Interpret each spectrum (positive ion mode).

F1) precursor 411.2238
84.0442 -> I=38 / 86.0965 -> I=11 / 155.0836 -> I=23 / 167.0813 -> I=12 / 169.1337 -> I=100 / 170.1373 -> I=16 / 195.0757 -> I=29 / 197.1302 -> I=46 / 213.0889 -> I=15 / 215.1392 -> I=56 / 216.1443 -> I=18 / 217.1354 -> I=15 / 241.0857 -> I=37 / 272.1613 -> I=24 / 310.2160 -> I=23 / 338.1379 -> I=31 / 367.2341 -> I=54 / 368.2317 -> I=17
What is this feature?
Best ion formula, uncertain: C19H31N4O6+. A better scan would help confirm this. Observed at 2.9 min.

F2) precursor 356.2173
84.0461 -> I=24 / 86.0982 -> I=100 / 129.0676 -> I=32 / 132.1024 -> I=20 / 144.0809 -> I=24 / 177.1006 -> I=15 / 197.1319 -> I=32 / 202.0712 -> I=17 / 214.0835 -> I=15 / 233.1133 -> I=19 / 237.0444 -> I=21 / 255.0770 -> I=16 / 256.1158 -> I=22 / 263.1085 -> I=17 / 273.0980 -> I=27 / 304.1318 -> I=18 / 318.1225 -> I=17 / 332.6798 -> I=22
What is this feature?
Best ion formula, uncertain: C17H30N3O5+. A better scan would help confirm this. Some main peaks are unassigned, so the spectrum may be mixed. Observed at 2.9 min.

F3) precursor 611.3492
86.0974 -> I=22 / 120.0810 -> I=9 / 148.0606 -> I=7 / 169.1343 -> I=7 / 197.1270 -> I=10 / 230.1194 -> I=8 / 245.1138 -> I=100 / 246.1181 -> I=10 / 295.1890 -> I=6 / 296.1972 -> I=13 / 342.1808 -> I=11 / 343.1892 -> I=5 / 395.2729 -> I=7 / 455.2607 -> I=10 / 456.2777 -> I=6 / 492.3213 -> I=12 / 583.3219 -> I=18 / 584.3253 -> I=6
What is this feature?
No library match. No formula scored well. Small ions: 169.1343 C9H17N2O+, 120.0810 C8H10N+. Observed at 3.2 min.

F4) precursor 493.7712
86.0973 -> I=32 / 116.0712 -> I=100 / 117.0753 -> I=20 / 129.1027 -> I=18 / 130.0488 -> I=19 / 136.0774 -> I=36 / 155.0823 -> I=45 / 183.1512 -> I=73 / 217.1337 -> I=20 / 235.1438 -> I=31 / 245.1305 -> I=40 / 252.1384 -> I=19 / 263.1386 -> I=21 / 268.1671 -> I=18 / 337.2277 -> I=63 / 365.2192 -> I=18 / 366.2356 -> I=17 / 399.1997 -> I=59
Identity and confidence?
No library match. No formula scored well. Small ions: 129.1027 C6H13N2O+, 116.0712 C5H10NO2+, 86.0973 C5H12N+. Possible markers: 86.0973 (leucine or isoleucine immonium). Observed at 3.2 min.

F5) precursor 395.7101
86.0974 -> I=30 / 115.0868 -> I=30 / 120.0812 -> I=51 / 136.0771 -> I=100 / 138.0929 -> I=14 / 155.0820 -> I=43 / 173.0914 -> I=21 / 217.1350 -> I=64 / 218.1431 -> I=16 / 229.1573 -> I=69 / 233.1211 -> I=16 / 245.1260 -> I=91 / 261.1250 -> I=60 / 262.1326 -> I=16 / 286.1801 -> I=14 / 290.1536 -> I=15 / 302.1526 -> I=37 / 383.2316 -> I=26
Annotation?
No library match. No formula scored well. Small ions: 173.0914 C7H13N2O3+, 120.0812 C8H10N+, 115.0868 C5H11N2O+, 86.0974 C5H12N+. Possible markers: 120.0812 (phenylalanine immonium), 86.0974 (leucine or isoleucine immonium). Observed at 3.0 min.

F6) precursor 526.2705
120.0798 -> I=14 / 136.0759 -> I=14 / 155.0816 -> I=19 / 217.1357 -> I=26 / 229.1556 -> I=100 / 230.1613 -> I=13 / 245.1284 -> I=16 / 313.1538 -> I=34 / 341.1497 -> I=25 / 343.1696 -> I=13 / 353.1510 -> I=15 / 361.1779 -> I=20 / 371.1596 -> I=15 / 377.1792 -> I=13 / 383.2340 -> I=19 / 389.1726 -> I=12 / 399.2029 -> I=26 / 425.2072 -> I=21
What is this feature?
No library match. No formula scored well. Small ions: 136.0759 C8H10NO+, 120.0798 C8H10N+. Observed at 3.0 min.

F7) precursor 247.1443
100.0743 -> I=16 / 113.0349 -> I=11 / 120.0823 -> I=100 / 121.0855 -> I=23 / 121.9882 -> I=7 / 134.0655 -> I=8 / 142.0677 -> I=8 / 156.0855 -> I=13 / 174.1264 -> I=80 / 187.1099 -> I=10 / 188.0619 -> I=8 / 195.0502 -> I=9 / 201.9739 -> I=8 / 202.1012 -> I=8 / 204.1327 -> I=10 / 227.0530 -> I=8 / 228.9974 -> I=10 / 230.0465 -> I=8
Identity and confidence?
Best ion formula, uncertain: C14H19N2O2+. Some main peaks are unassigned, so the spectrum may be mixed. Observed at 3.0 min.

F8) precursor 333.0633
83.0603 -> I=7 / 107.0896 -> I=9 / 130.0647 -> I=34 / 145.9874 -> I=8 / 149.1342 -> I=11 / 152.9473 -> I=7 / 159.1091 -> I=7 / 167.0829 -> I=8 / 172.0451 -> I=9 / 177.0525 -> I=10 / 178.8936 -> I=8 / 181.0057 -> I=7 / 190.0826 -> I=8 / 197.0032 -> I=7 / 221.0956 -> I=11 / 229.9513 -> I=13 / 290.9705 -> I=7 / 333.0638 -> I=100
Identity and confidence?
Best ion formula, uncertain: C17H14KN2O3+. This ion alone may not settle the call. Observed at 3.4 min.

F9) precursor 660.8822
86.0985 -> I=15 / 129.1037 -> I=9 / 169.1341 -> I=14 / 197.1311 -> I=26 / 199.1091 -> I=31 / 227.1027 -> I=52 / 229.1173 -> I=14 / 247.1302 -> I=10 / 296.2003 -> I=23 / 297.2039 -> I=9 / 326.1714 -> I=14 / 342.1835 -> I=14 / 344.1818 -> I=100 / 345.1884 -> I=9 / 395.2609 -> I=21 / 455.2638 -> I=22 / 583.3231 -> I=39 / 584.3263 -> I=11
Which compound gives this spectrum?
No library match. No formula scored well. Small ions: 169.1341 C9H17N2O+. Observed at 3.4 min.

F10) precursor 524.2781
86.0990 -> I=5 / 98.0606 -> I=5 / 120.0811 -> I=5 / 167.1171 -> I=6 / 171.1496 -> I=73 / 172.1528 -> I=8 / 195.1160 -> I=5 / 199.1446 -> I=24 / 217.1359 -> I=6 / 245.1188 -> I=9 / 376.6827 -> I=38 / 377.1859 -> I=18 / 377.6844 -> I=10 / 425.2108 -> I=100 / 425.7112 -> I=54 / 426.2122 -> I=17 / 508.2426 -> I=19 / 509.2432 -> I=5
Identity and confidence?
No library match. No formula scored well. Small ions: 171.1496 C9H19N2O+, 120.0811 C8H10N+. Observed at 2.9 min.

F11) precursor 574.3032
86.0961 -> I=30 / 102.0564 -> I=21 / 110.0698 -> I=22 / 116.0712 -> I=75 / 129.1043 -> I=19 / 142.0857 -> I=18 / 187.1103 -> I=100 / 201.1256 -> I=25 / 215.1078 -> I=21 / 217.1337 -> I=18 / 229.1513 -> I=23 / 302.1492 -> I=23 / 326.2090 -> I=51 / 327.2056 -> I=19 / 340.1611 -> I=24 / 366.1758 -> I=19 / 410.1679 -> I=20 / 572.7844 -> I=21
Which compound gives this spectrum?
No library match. No formula scored well. Small ions: 116.0712 C5H10NO2+, 86.0961 C5H12N+. Possible markers: 86.0961 (leucine or isoleucine immonium). Observed at 3.0 min.

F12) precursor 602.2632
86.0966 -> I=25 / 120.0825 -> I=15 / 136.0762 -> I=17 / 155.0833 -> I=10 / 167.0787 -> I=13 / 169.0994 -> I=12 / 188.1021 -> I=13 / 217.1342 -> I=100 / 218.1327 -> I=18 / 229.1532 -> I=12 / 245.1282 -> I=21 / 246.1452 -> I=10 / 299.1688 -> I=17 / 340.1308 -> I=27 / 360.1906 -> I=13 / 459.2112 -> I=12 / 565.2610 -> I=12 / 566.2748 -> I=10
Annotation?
Likely formula C29H39N5O7S ([M+H]+, ion C29H40N5O7S+). A better scan would help confirm this. Observed at 3.2 min.
Ranked candidates for C29H39N5O7S [M+H]+: 0.18 CSCCC(NC(=O)C1CCC(=O)N1)C(=O)N1CCCC1C(=O)NC(Cc1ccccc1)C(=O)N1CCCC1C(=O)O (in silico); 0.82 something else

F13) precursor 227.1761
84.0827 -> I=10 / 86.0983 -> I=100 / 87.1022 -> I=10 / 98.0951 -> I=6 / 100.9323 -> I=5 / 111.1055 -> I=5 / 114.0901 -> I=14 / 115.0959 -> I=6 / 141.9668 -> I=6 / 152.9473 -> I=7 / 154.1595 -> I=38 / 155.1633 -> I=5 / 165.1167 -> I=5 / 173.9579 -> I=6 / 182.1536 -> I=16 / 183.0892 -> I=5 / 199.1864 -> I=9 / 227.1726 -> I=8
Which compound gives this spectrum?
The ion is C12H23N2O2+. A better scan would help confirm this. Some main peaks are unassigned, so the spectrum may be mixed. Observed at 3.2 min.

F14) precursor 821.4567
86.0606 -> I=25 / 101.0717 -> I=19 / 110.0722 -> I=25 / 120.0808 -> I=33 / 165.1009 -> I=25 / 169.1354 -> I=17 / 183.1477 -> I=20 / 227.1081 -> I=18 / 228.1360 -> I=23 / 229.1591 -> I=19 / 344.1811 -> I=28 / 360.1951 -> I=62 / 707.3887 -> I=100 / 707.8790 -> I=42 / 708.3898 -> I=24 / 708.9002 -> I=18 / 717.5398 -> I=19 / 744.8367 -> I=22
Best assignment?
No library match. No formula scored well. Small ions: 120.0808 C8H10N+, 101.0717 C4H9N2O+, 86.0606 C4H8NO+. Possible markers: 120.0808 (phenylalanine immonium). Observed at 3.4 min.

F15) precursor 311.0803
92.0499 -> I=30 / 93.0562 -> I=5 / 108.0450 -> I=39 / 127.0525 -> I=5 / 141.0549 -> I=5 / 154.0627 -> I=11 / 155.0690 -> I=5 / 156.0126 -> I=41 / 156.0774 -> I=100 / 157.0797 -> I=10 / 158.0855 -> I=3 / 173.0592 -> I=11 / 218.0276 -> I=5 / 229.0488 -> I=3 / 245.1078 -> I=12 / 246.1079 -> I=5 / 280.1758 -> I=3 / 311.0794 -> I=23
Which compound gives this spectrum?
Fragments: 218.0276 C11H8NO2S+, 156.0774 C6H10N3O2+, 108.0450 C6H6NO+, 92.0499 C6H6N+. Likely Sulfadimethoxine, COc1cc(NS(=O)(=O)c2ccc(N)cc2)nc(OC)n1 (C12H14N4O4S, [M+H]+). Likely class: Benzene and substituted derivatives. Observed at 3.3 min.
Ranked candidates for C12H14N4O4S [M+H]+: 0.77 Sulfadimethoxine, COc1cc(NS(=O)(=O)c2ccc(N)cc2)nc(OC)n1; 0.09 sulphamoprine, COc1cc(OC)nc(NS(=O)(=O)c2ccc(N)cc2)n1; 0.05 Sulfadoxine, COc1ncnc(NS(=O)(=O)c2ccc(N)cc2)c1OC; 0.09 something else

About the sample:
Instrument: maXis
This injection: method: polar C18 reverse phase, positive ESI, maXis Q-ToF; run type: medium control; time: 72 h anaerobic incubation; strain: Oribacterium sinus F0268; medium: reinforced clostridial medium with bile salts; extract: methanol
Title: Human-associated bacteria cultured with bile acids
